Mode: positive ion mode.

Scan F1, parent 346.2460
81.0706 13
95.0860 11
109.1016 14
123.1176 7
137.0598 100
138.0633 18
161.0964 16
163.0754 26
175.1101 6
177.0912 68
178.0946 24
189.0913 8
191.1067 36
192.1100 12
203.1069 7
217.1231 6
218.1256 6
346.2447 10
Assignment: Best ion formula, uncertain: C22H33O3+. What was isolated is the M+1 isotope of that ion. Retention 389 s.

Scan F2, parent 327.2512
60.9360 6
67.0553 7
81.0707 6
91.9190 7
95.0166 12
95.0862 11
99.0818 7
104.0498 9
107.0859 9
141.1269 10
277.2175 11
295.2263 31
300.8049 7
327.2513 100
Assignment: Precursor loses CH4O to 295.2263. Small ions: 107.0859 C8H11+, 104.0498 C7H6N+, 95.0862 C7H11+. Retention 401 s.

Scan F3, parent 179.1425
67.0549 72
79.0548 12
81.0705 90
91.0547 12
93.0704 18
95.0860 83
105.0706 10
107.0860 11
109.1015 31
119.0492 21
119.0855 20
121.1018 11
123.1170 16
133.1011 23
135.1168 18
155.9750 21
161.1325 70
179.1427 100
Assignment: C12H19O+; most likely C12H18O as [M+H]+. No structure assigned. Retention 486 s.

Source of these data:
Source: Rattus norvegicus
Acquired on: Q Exactive
Material: feces
Time: time point 2
Latitude and longitude as deposited: 42.06 N, 87.67 W
Strain: Sprague Dawley
Extract: methanol-water methanol-water (1:1)
Treatment: control diet
Method: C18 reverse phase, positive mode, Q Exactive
Data set: ONR Primary - Stool and Plasma
Accession: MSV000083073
